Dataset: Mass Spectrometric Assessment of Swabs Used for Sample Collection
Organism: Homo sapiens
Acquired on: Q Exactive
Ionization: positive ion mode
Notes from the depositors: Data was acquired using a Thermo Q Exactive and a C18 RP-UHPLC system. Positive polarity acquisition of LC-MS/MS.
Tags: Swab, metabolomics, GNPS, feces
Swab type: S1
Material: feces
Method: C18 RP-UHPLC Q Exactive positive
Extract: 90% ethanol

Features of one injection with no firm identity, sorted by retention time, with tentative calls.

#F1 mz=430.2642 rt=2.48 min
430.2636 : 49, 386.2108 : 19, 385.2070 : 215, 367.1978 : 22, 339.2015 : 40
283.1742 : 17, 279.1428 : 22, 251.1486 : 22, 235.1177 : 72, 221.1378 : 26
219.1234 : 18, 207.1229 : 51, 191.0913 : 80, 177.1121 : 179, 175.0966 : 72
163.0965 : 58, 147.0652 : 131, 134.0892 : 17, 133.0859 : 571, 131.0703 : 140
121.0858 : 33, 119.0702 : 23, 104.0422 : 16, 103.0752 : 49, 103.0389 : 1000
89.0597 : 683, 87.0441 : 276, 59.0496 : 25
[M+NH4]+ of C18H36O10; best candidate, uncertain: CCOC(=O)COCCOCCOCCOCCOCCOCCOCCO. Class: Carboxylic acids and derivatives.
Possible structures for C18H36O10 [M+NH4]+ (probability): 0.69 CCOC(=O)COCCOCCOCCOCCOCCOCCOCCO; 0.05 COC(=O)CCOCCOCCOCCOCCOCCOCCOCCO; 0.26 none of these
Peaks: 87.0441: C4H7O2+; 89.0597: C4H9O2+; 103.0389: C4H7O3+; 103.0752: C5H11O2+; 131.0703: C6H11O3+; 147.0652: C6H11O4+; 163.0965: C7H15O4+; 175.0966: C8H15O4+; 191.0913: C8H15O5+; 207.1229: C9H19O5+; 235.1177: C10H19O6+; 339.2015: C15H31O8+ loss of C3H9NO2; 385.2070: C16H33O10+ loss of C2H7N; 430.2636: C18H40NO10+ (precursor)

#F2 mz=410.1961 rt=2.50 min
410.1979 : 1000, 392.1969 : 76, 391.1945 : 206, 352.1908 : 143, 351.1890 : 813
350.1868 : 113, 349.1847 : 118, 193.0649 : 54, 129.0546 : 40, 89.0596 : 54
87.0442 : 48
Fragments with one fitting formula: 89.0596 C4H9O2+, 87.0442 C4H7O2+. No formula scored well. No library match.

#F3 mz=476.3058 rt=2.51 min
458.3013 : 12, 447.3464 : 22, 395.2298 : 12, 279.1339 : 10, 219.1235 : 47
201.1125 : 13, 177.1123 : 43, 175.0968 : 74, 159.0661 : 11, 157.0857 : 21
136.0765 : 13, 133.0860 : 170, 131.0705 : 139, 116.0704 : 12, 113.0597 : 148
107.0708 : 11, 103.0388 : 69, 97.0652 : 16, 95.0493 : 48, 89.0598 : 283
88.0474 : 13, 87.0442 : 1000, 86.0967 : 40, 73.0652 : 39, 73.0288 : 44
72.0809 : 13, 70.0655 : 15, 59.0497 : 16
Likely decaethylene glycol, OCCOCCOCCOCCOCCOCCOCCOCCOCCOCCO (C20H42O11, [M+NH4]+). Class: Organooxygen compounds.
Possible structures for C20H42O11 [M+NH4]+ (probability): 0.72 decaethylene glycol, OCCOCCOCCOCCOCCOCCOCCOCCOCCOCCO; 0.03 COC(COCCOCCOCCOCCOCCOCCOCCOCCO)OC; 0.25 none of these
Peaks: 73.0288: C3H5O2+; 87.0442: C4H7O2+; 89.0598: C4H9O2+ (piece *CCOCCO); 95.0493: C6H7O+; 103.0388: C4H7O3+; 113.0597: C6H9O2+; 131.0705: C6H11O3+; 175.0968: C8H15O4+; 219.1235: C10H19O5+

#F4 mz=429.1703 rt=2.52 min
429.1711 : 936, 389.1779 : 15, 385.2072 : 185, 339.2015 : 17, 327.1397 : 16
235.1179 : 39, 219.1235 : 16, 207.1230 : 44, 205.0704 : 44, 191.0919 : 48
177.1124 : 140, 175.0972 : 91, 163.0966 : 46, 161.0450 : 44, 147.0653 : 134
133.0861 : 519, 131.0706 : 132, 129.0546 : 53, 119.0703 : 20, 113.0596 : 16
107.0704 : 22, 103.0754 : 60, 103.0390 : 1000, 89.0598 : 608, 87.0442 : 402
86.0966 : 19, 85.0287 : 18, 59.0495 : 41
Fragments with one fitting formula: 147.0653 C6H11O4+, 131.0706 C6H11O3+, 129.0546 C6H9O3+, 103.0754 C5H11O2+, 103.0390 C4H7O3+, 89.0598 C4H9O2+, 87.0442 C4H7O2+. Ranked ion formulas (unconfirmed): C15H29N2O12+ (score 0.21, explains 94%). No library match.

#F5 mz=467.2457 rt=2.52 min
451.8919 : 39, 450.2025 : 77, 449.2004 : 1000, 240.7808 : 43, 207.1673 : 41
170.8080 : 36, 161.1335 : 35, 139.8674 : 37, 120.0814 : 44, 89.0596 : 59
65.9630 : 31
Best ion formula, uncertain: C19H40NaO11+. This ion alone may not settle the call.

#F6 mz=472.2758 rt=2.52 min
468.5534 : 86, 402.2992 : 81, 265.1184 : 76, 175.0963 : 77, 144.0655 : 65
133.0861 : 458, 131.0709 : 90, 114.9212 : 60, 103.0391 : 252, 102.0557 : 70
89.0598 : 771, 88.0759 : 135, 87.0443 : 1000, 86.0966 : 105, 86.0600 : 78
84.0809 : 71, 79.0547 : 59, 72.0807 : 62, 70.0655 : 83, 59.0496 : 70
Ion C20H42NO11+, likely [M+NH4]+ of C20H38O11; structure open. This scan alone may not settle the call.
Peaks: 59.0496: C3H7O+; 79.0547: C6H7+; 87.0443: C4H7O2+; 89.0598: C4H9O2+; 103.0391: C4H7O3+; 131.0709: C6H11O3+; 175.0963: C8H15O4+

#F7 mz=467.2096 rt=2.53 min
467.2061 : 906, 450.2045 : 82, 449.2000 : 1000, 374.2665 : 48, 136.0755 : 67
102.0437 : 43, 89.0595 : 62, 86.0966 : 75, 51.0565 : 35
Mass differences fit H2O to 449.2000. Fragments with one fitting formula: 136.0755 C8H10NO+, 89.0595 C4H9O2+, 86.0966 C5H12N+. No formula scored well. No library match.

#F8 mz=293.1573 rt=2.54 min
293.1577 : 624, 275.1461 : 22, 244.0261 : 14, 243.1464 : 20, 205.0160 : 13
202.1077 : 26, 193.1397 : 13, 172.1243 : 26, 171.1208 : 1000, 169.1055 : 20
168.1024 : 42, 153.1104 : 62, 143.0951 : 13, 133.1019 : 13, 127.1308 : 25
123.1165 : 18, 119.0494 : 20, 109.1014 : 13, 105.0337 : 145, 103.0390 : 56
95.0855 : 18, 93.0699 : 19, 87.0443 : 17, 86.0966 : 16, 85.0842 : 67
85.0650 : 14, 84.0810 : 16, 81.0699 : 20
Ranked ion formulas (unconfirmed): C17H25O2S+ (score 0.60, explains 58%). If C17H25O2S+: assigned ions: 171.1208 C10H19S+, 105.0337 C7H5O+. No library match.

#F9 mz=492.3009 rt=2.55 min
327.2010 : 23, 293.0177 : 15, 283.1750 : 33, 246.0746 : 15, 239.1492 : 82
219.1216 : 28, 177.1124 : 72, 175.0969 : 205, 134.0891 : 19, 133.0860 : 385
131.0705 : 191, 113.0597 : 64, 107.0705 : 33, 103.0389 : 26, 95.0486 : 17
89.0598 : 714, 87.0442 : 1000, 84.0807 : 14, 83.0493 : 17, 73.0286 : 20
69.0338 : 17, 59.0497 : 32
Best ion formula, uncertain: C20H46NO12+. Class: Organooxygen compounds.
Peaks: 87.0442: C4H7O2+; 89.0598: C4H9O2+; 113.0597: C6H9O2+; 131.0705: C6H11O3+; 175.0969: C8H15O4+; 239.1492: C10H23O6+

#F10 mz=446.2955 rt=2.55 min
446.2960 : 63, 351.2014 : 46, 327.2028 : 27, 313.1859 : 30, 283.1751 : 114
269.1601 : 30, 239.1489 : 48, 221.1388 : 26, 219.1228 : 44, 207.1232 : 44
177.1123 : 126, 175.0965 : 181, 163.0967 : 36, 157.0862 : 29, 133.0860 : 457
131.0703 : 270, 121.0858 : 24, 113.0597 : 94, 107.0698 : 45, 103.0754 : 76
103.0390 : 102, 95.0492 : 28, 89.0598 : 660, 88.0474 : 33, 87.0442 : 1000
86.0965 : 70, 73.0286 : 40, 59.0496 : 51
Ion C19H44NO10+, likely [M+NH4]+ of C19H40O10; structure open. Class: Organooxygen compounds.
Possible structures for C19H40O10 [M+NH4]+ (probability): 0.30 nonaethylene glycol monomethyl ether, COCCOCCOCCOCCOCCOCCOCCOCCOCCO; 0.03 CC(O)COCCOCCOCCOCCOCCOCCOCCOCCO; 0.67 none of these
Peaks: 59.0496: C3H7O+; 73.0286: C3H5O2+; 87.0442: C4H7O2+; 89.0598: C4H9O2+; 103.0390: C4H7O3+; 103.0754: C5H11O2+; 107.0698: C4H11O3+; 113.0597: C6H9O2+; 131.0703: C6H11O3+; 175.0965: C8H15O4+; 207.1232: C9H19O5+; 219.1228: C10H19O5+; 239.1489: C10H23O6+; 283.1751: C12H27O7+; 351.2014: C16H31O8+ loss of C3H13NO2; 446.2960: C19H44NO10+ (precursor)

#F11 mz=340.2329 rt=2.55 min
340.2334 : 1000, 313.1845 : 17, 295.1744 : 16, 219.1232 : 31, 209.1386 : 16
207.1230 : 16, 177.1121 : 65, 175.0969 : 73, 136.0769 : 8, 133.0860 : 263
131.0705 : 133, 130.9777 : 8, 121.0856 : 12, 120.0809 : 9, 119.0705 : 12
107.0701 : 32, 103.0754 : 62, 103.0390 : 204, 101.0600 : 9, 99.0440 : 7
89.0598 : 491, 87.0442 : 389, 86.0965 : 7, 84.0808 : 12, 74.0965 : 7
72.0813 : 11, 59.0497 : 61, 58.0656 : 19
Best ion formula, uncertain: C15H34NO7+. This ion alone may not settle the call.
Peaks: 59.0497: C3H7O+; 87.0442: C4H7O2+; 89.0598: C4H9O2+; 103.0390: C4H7O3+; 103.0754: C5H11O2+; 107.0701: C4H11O3+; 131.0705: C6H11O3+; 175.0969: C8H15O4+; 340.2334: C15H34NO7+ (precursor)

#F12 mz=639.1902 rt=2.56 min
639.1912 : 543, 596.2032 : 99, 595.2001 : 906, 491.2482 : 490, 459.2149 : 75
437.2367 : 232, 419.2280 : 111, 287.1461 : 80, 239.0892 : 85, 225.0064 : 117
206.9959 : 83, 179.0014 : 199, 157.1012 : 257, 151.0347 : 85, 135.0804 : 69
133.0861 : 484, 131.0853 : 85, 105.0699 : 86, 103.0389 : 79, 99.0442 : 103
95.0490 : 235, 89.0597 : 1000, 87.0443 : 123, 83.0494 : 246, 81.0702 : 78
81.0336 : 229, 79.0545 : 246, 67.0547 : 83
Mass differences fit CO2 to 595.2001. Fragments with one fitting formula: 157.1012 C12H13+, 135.0804 C9H11O+, 131.0853 C10H11+, 105.0699 C8H9+, 103.0389 C4H7O3+, 99.0442 C5H7O2+, 95.0490 C6H7O+, 89.0597 C4H9O2+, 87.0443 C4H7O2+, 83.0494 C5H7O+, 81.0702 C6H9+, 81.0336 C5H5O+, 79.0545 C6H7+, 67.0547 C5H7+. Ranked ion formulas (unconfirmed): C28H40NaO11S2+ (score 0.12, explains 94%). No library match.

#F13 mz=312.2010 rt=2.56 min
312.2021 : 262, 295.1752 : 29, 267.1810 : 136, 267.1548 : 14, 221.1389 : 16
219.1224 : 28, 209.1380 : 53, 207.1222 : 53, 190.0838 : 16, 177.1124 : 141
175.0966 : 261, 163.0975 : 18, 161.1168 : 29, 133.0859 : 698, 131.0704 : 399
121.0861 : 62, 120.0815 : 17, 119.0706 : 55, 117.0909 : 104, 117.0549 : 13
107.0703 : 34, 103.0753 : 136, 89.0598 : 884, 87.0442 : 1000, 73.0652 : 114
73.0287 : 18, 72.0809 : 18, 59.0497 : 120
Ion C13H30NO7+, likely [M+NH4]+ of C13H26O7; structure open.
Possible structures for C13H26O7 [M+NH4]+ (probability): 0.29 COCCOCCOCCOCCOCCC(=O)OC; 0.04 OCCOCCOCCOCCOCCOCC1CO1; 0.04 COCCOCCOCCOCCOCCOCC=O; 0.63 none of these
Peaks: 59.0497: C3H7O+; 73.0652: C4H9O+; 87.0442: C4H7O2+; 89.0598: C4H9O2+; 103.0753: C5H11O2+; 117.0909: C6H13O2+; 119.0706: C5H11O3+; 121.0861: C5H13O3+; 131.0704: C6H11O3+; 207.1222: C9H19O5+; 209.1380: C9H21O5+; 267.1810: C12H27O6+ loss of CH3NO; 312.2021: C13H30NO7+ (precursor)

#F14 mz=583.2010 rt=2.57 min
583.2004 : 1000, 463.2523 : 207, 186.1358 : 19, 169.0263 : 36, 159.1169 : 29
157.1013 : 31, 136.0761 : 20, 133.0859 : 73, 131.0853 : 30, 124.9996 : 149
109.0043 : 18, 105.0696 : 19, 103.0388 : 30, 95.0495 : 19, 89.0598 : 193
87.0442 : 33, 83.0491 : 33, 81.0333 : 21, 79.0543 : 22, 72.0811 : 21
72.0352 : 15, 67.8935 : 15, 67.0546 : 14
Fragments with one fitting formula: 159.1169 C12H15+, 157.1013 C12H13+, 136.0761 C8H10NO+, 131.0853 C10H11+, 105.0696 C8H9+, 103.0388 C4H7O3+, 95.0495 C6H7O+, 89.0598 C4H9O2+, 87.0442 C4H7O2+, 83.0491 C5H7O+, 81.0333 C5H5O+, 79.0543 C6H7+, 72.0811 C4H10N+, 67.0546 C5H7+. No formula scored well. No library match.

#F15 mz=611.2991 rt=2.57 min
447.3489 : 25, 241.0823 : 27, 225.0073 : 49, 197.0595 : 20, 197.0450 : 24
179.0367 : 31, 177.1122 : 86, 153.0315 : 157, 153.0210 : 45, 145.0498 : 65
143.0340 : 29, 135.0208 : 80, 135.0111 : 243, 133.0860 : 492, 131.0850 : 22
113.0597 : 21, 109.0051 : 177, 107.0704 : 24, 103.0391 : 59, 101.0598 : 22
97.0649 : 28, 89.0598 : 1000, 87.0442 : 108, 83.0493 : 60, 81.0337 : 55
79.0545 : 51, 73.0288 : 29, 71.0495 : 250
Fragments with one fitting formula: 145.0498 C6H9O4+, 103.0391 C4H7O3+, 89.0598 C4H9O2+, 87.0442 C4H7O2+, 83.0493 C5H7O+, 81.0337 C5H5O+, 79.0545 C6H7+, 71.0495 C4H7O+. Ranked ion formulas (unconfirmed): C33H48NaO7S+ (score 0.13, explains 97%). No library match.

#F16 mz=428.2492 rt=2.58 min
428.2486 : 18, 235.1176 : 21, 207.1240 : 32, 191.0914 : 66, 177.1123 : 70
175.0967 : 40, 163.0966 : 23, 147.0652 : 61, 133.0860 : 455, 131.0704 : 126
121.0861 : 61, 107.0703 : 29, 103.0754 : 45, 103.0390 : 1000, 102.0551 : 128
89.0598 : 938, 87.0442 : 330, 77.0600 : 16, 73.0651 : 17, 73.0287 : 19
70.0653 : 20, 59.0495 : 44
Ion C18H38NO10+, likely [M+NH4]+ of C18H34O10; structure open.
Possible structures for C18H34O10 [M+NH4]+ (probability): 0.19 O=C1COCCOCCOCCOCCOCCOCCOCCOCCO1 (in silico); 0.81 none of these
Peaks: 59.0495: C3H7O+; 87.0442: C4H7O2+; 89.0598: C4H9O2+; 103.0390: C4H7O3+; 103.0754: C5H11O2+; 121.0861: C5H13O3+; 131.0704: C6H11O3+; 147.0652: C6H11O4+; 175.0967: C8H15O4+; 191.0914: C8H15O5+; 428.2486: C18H38NO10+ (precursor)

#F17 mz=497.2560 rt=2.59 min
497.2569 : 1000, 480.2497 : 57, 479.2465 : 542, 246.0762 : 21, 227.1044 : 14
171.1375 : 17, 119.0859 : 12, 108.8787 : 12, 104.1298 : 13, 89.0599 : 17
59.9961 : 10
[M+Na]+ of C20H42O12; a weak lead is OCCOCCOCCOCCOCCOOCCOCCOCCOCCOCCO or something close to it. Class: Organooxygen compounds. This ion alone may not settle the call.
Peaks: 479.2465: C20H40NaO11+ loss of H2O; 497.2569: C20H42NaO12+ (precursor)

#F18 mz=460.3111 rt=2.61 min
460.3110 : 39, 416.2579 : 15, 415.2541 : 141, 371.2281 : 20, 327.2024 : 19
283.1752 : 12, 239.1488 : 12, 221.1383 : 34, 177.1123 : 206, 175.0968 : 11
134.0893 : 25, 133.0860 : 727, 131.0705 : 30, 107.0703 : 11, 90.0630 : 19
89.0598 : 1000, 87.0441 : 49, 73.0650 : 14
[M+NH4]+ of C20H42O10; best candidate, uncertain: PEG-10EO, CCOCCOCCOCCOCCOCCOCCOCCOCCOCCO. Class: Organooxygen compounds.
Possible structures for C20H42O10 [M+NH4]+ (probability): 0.55 PEG-10EO, CCOCCOCCOCCOCCOCCOCCOCCOCCOCCO; 0.45 none of these
Peaks: 87.0441: C4H7O2+; 89.0598: C4H9O2+; 415.2541: C18H39O10+ loss of C2H7N; 460.3110: C20H46NO10+ (precursor)

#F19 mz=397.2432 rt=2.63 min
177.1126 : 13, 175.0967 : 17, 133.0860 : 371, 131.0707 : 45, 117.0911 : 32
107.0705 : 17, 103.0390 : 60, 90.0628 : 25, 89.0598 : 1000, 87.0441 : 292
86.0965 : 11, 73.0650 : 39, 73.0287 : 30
Best ion formula, uncertain: C18H37O9+.
Possible structures (probability): 0.29 Nonaethylene glycol, OCCOCCOCCOCCOCCOCCOCCOCCOCCO as [M+H-H2O]+; 0.23 C=COCCOCCOCCOCCOCCOCCOCCOCCO as [M+H]+; 0.11 1,4,7,10,13,16,19,22,25-nonaoxacycloheptacosane, C1COCCOCCOCCOCCOCCOCCOCCOCCO1 as [M+H]+; 0.06 CCOCCOCCOCCOCCOCCOCCOCCC(=O)OC as [M+H]+; 0.31 none of these
Peaks: 87.0441: C4H7O2+; 89.0598: C4H9O2+; 103.0390: C4H7O3+; 131.0707: C6H11O3+
